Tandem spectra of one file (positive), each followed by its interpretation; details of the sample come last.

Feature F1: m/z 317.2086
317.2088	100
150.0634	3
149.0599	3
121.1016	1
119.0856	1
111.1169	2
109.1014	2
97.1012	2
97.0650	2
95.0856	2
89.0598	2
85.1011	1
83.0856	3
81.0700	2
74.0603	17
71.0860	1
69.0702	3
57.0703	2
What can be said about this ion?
Best ion formula, uncertain: C18H30NaO3+. Confidence 0.78. Elutes at 332 s.
Assigned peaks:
57.0703 C4H9+
69.0702 C5H9+
71.0860 C5H11+
81.0700 C6H9+
83.0856 C6H11+
85.1011 C6H13+
95.0856 C7H11+
97.0650 C6H9O+
97.1012 C7H13+
109.1014 C8H13+
111.1169 C8H15+
119.0856 C9H11+ (loss of C9H19NaO3)
121.1016 C9H13+ (loss of C9H17NaO3)
149.0599 C9H9O2+ (loss of C9H21NaO)
317.2088 precursor

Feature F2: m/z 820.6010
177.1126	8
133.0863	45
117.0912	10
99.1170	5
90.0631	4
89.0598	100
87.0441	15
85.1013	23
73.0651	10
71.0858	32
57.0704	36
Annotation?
Likely formula C40H82O15 ([M+NH4]+, ion C40H86NO15+). Confidence 0.87. Elutes at 334 s.
Assigned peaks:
57.0704 C4H9+
71.0858 C5H11+
73.0651 C4H9O+
85.1013 C6H13+
87.0441 C4H7O2+
89.0598 C4H9O2+
99.1170 C7H15+
117.0912 C6H13O2+
133.0863 C6H13O3+
177.1126 C8H17O4+
Chance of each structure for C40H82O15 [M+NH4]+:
CCCCCCCCCCCCOCCOCCOCCOCCOCCOCCOCCOCCOCCOCCOCCOCCOCCOCCO, p=30%
something else, p=70%

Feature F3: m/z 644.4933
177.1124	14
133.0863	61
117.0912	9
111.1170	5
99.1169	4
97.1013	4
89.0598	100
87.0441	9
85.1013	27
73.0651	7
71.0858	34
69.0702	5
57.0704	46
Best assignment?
[M+NH4]+ of C32H66O11; a weak lead is CCCCCCCCCCCCOCCOCCOCCOCCOCCOCCOCCOCCOCCOCCO or something close to it. Confidence 0.54. Elutes at 336 s.
Assigned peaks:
57.0704 C4H9+
69.0702 C5H9+
71.0858 C5H11+
73.0651 C4H9O+
85.1013 C6H13+
87.0441 C4H7O2+
89.0598 C4H9O2+
97.1013 C7H13+
99.1169 C7H15+
111.1170 C8H15+
117.0912 C6H13O2+
133.0863 C6H13O3+
177.1124 C8H17O4+
Chance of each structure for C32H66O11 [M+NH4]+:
CCCCCCCCCCCCOCCOCCOCCOCCOCCOCCOCCOCCOCCOCCO, p=54%
something else, p=46%

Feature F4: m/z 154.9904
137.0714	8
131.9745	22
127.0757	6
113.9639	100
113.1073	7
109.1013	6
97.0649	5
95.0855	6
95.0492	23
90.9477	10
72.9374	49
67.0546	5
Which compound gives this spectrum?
Probably not a sample metabolite as such: iron adduct ion, FeC4H7N2O+. Confidence 0.96. Elutes at 315 s.

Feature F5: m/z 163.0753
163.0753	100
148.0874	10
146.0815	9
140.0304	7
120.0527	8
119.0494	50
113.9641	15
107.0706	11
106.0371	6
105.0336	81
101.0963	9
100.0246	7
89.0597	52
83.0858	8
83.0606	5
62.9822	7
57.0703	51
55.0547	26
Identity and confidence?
Likely formula C10H10O2 ([M+H]+, ion C10H11O2+). Confidence 0.78. Elutes at 317 s.
Assigned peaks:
55.0547 C4H7+ (loss of C6H4O2)
105.0336 C7H5O+ (loss of C3H6O)
119.0494 C8H7O+ (loss of C2H4O)
163.0753 precursor
Chance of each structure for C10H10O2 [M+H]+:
Benzoylacetone, CC(=O)CC(=O)c1ccccc1, p=13%
Allyl benzoate, C=CCOC(=O)c1ccccc1, p=13%
1-(3a,7a-dihydro-1-benzofuran-6-yl)ethanone, CC(=O)C1=CC2OC=CC2C=C1, p=13%
something else, p=61%

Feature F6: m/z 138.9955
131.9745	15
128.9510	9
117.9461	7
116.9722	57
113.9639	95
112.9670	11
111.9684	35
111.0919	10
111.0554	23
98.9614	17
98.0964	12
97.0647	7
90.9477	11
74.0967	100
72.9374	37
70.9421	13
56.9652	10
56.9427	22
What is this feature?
Likely inorganic or metal-containing ion. Confidence 0.80. Elutes at 326 s.

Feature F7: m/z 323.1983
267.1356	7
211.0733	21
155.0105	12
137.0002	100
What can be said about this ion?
[M+H]+ of C15H31O5P, probably butyl 3-dibutoxyphosphorylpropanoate, CCCCOC(=O)CCP(=O)(OCCCC)OCCCC. Likely class: Organic phosphonic acids and derivatives. Confidence 0.73. Elutes at 319 s.
Assigned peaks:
137.0002 C3H6O4P+ (loss of C12H26O)
155.0105 C3H8O5P+ (loss of C12H24)
211.0733 C7H16O5P+ (loss of C8H16)
267.1356 C11H24O5P+ (loss of C4H8)
Chance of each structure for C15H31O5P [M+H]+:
butyl 3-dibutoxyphosphorylpropanoate, CCCCOC(=O)CCP(=O)(OCCCC)OCCCC, p=73%
something else, p=27%

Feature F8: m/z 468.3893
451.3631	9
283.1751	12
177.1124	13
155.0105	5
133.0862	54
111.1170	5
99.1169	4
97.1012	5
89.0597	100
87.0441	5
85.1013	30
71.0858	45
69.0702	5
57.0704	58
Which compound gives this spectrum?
[M+NH4]+ of C24H50O7; a weak lead is Hexaethylene glycol monododecyl ether, CCCCCCCCCCCCOCCOCCOCCOCCOCCOCCO or something close to it. Likely class: Organooxygen compounds. Confidence 0.57. Elutes at 342 s.
Assigned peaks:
57.0704 C4H9+
69.0702 C5H9+
71.0858 C5H11+
85.1013 C6H13+
87.0441 C4H7O2+
97.1012 C7H13+
99.1169 C7H15+
111.1170 C8H15+
283.1751 C12H27O7+ (loss of C12H27N)
451.3631 C24H51O7+ (loss of NH3)
Chance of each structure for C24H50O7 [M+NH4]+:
Hexaethylene glycol monododecyl ether, CCCCCCCCCCCCOCCOCCOCCOCCOCCOCCO, p=57%
something else, p=43%

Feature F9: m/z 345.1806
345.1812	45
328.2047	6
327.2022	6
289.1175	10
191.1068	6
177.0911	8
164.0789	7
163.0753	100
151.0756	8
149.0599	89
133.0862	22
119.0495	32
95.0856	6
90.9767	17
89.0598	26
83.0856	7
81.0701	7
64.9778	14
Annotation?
Tentatively butyl 3-dibutoxyphosphorylpropanoate, CCCCOC(=O)CCP(=O)(OCCCC)OCCCC (C15H31O5P, [M+Na]+). Likely class: Organic phosphonic acids and derivatives. This ion alone may not settle the call. Confidence 0.68. Elutes at 320 s.
Assigned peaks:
81.0701 C6H9+
83.0856 C6H11+
89.0598 C4H9O2+
95.0856 C7H11+
119.0495 C8H7O+
149.0599 C9H9O2+ (loss of C6H22NaO3P)
151.0756 C9H11O2+ (loss of C6H20NaO3P)
163.0753 C10H11O2+ (loss of C5H20NaO3P)
177.0911 C11H13O2+ (loss of C4H18NaO3P)
191.1068 C12H15O2+ (loss of C3H16NaO3P)
289.1175 C11H23NaO5P+ (loss of C4H8)
345.1812 precursor

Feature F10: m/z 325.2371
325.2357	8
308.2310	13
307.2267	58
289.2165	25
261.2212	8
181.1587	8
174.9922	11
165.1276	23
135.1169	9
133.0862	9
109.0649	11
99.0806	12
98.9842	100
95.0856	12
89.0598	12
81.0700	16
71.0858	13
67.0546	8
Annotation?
Likely formula C19H32O4 ([M+H]+, ion C19H33O4+). Confidence 0.80. Elutes at 317 s.
Assigned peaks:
67.0546 C5H7+
71.0858 C5H11+
81.0700 C6H9+
95.0856 C7H11+
99.0806 C6H11O+
109.0649 C7H9O+
135.1169 C10H15+ (loss of C9H18O4)
165.1276 C11H17O+ (loss of C8H16O3)
181.1587 C12H21O+ (loss of C7H12O3)
261.2212 C18H29O+ (loss of CH2O2 + H2O)
289.2165 C19H29O2+ (loss of 2 H2O)
307.2267 C19H31O3+ (loss of H2O)
325.2357 precursor

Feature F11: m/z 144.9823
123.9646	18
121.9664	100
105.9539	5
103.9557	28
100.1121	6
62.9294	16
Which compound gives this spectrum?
Likely inorganic or metal-containing ion. Confidence 0.80. Elutes at 331 s.

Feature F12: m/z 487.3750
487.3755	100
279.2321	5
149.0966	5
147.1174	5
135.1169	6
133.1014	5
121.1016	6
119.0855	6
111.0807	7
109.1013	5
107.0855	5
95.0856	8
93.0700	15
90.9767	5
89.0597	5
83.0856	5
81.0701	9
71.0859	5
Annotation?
Candidate ion formulas, none certain: C26H51N2O6+, score 0.19. Fragments with one fitting formula: 149.0966 C10H13O+, 147.1174 C11H15+, 135.1169 C10H15+, 133.1014 C10H13+, 121.1016 C9H13+, 119.0855 C9H11+, 111.0807 C7H11O+, 109.1013 C8H13+, 107.0855 C8H11+, 95.0856 C7H11+, 93.0700 C7H9+, 89.0597 C4H9O2+, 83.0856 C6H11+, 81.0701 C6H9+, 71.0859 C5H11+. Commonly read as 89.0597 (polyethylene glycol unit), though other structures fit. Elutes at 315 s.

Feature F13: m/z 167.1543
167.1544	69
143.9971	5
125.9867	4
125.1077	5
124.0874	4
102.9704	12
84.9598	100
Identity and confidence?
Best ion formula, uncertain: C10H19N2+. This spectrum alone may not be enough to confirm it. Some main peaks are unassigned, so the spectrum may be mixed. Elutes at 326 s.

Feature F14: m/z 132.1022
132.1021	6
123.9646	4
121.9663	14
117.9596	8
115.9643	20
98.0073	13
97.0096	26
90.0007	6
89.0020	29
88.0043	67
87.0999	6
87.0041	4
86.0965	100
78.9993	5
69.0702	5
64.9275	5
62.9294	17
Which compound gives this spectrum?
Likely formula C6H13NO2 ([M+H]+, ion C6H14NO2+). Some main peaks are unassigned, so the spectrum may be mixed. Elutes at 317 s.

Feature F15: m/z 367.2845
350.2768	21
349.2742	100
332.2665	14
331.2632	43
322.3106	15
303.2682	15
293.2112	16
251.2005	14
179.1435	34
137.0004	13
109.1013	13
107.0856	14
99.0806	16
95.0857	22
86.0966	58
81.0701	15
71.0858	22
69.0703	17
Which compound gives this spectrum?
Losses from the precursor: H2O to 349.2742, 2 H2O to 331.2632, CH2O2 + H2O to 303.2682. Fragments with one fitting formula: 109.1013 C8H13+, 107.0856 C8H11+, 99.0806 C6H11O+, 95.0857 C7H11+, 86.0966 C5H12N+, 81.0701 C6H9+, 71.0858 C5H11+, 69.0703 C5H9+. Commonly read as 86.0966 (leucine or isoleucine immonium), though other structures fit. Elutes at 323 s.

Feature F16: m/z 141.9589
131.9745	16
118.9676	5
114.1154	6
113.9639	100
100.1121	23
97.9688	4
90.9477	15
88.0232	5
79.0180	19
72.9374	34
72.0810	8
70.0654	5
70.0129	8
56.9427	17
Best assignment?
Likely inorganic or metal-containing ion. Confidence 0.80. Elutes at 319 s.

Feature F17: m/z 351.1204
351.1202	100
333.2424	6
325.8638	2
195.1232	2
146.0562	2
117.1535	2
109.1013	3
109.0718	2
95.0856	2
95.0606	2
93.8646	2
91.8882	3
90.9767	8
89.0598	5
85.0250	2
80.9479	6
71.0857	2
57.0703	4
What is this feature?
Ion formula C19H20NaO5+; adduct and structure open. This ion alone may not settle the call. Elutes at 318 s.

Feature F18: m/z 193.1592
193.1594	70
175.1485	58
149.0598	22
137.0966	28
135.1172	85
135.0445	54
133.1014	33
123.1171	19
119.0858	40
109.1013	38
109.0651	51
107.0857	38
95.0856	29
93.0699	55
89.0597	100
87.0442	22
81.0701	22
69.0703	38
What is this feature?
Likely formula C13H20O ([M+H]+, ion C13H21O+). Confidence 0.85. Elutes at 321 s.
Assigned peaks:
69.0703 C5H9+ (loss of C8H12O)
81.0701 C6H9+ (loss of C7H12O)
93.0699 C7H9+ (loss of C6H12O)
95.0856 C7H11+ (loss of C6H10O)
107.0857 C8H11+ (loss of C5H10O)
109.0651 C7H9O+ (loss of C6H12)
109.1013 C8H13+ (loss of C5H8O)
119.0858 C9H11+ (loss of C4H10O)
123.1171 C9H15+ (loss of C4H6O)
133.1014 C10H13+ (loss of C3H8O)
135.1172 C10H15+ (loss of C3H6O)
137.0966 C9H13O+ (loss of C4H8)
175.1485 C13H19+ (loss of H2O)
193.1594 precursor
Chance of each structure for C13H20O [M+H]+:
Ionone, CC(=O)C=CC1C(C)=CCCC1(C)C, p=30%
pseudoionone, CC(=O)C=CC=C(C)CCC=C(C)C, p=11%
something else, p=59%

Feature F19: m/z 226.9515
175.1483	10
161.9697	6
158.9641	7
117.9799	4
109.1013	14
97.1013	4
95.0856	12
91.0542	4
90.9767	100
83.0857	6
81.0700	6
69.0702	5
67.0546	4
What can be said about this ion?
Probably not a sample metabolite as such: salt cluster ion, C3HO4F3Na3+. Confidence 0.95. Elutes at 315 s.

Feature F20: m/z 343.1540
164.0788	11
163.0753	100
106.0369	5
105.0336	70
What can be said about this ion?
Tentatively Di(propylene glycol) dibenzoate, CC(COCC(C)OC(=O)c1ccccc1)OC(=O)c1ccccc1 (C20H22O5, [M+H]+). Likely class: Benzene and substituted derivatives. Confidence 0.61. Elutes at 328 s.
Assigned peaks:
105.0336 C7H5O+
163.0753 C10H11O2+ (loss of C10H12O3)
Chance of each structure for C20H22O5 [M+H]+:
Di(propylene glycol) dibenzoate, CC(COCC(C)OC(=O)c1ccccc1)OC(=O)c1ccccc1, p=61%
2-(2-benzoyloxypropoxy)propyl benzoate, CC(COC(=O)c1ccccc1)OCC(C)OC(=O)c1ccccc1, p=11%
3-(3-benzoyloxypropoxy)propyl benzoate, O=C(OCCCOCCCOC(=O)c1ccccc1)c1ccccc1, p=10%
2-(1-benzoyloxypropan-2-yloxy)propyl benzoate, CC(COC(=O)c1ccccc1)OC(C)COC(=O)c1ccccc1, p=9%
something else, p=9%

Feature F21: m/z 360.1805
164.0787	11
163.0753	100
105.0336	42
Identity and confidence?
Tentatively Di(propylene glycol) dibenzoate, CC(COCC(C)OC(=O)c1ccccc1)OC(=O)c1ccccc1 (C20H22O5, [M+NH4]+). Confidence 0.63. Elutes at 337 s.
Assigned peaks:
105.0336 C7H5O+
163.0753 C10H11O2+ (loss of C10H15NO3)
Chance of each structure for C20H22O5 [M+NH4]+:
Di(propylene glycol) dibenzoate, CC(COCC(C)OC(=O)c1ccccc1)OC(=O)c1ccccc1, p=63%
2-(2-benzoyloxypropoxy)propyl benzoate, CC(COC(=O)c1ccccc1)OCC(C)OC(=O)c1ccccc1, p=14%
2-(1-benzoyloxypropan-2-yloxy)propyl benzoate, CC(COC(=O)c1ccccc1)OC(C)COC(=O)c1ccccc1, p=6%
3-(3-benzoyloxypropoxy)propyl benzoate, O=C(OCCCOCCCOC(=O)c1ccccc1)c1ccccc1, p=4%
something else, p=13%

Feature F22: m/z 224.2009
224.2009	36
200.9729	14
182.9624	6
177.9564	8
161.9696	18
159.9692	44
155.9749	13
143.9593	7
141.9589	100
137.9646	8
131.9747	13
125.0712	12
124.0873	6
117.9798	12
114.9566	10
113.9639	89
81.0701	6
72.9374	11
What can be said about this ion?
Ion formula C14H26NO+; adduct and structure open. Some main peaks are unassigned, so the spectrum may be mixed. Elutes at 314 s.

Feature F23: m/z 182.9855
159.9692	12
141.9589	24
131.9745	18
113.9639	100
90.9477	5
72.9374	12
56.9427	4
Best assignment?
Likely inorganic or metal-containing ion. Confidence 0.80. Elutes at 312 s.

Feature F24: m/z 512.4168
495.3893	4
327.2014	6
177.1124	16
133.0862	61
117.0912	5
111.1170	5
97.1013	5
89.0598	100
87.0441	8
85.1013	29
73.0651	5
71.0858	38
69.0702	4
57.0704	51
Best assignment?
[M+NH4]+ of C26H54O8; a weak lead is Dodecylheptaglycol, CCCCCCCCCCCCOCCOCCOCCOCCOCCOCCOCCO or something close to it. Confidence 0.54. Elutes at 340 s.
Assigned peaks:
57.0704 C4H9+
69.0702 C5H9+
71.0858 C5H11+
73.0651 C4H9O+
85.1013 C6H13+
87.0441 C4H7O2+
89.0598 C4H9O2+
97.1013 C7H13+
111.1170 C8H15+
117.0912 C6H13O2+
133.0862 C6H13O3+
177.1124 C8H17O4+
327.2014 C14H31O8+ (loss of C12H27N)
495.3893 C26H55O8+ (loss of NH3)
Chance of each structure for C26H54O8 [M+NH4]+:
Dodecylheptaglycol, CCCCCCCCCCCCOCCOCCOCCOCCOCCOCCOCCO, p=54%
something else, p=46%

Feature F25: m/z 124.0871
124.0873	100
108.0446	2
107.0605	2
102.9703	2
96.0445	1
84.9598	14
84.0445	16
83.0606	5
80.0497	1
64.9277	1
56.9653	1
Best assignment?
Best ion formula, uncertain: C6H10N3+. This spectrum alone may not be enough to confirm it. Elutes at 327 s.

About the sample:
Organism or sample type: Homo sapiens
MS platform: Q Exactive
Study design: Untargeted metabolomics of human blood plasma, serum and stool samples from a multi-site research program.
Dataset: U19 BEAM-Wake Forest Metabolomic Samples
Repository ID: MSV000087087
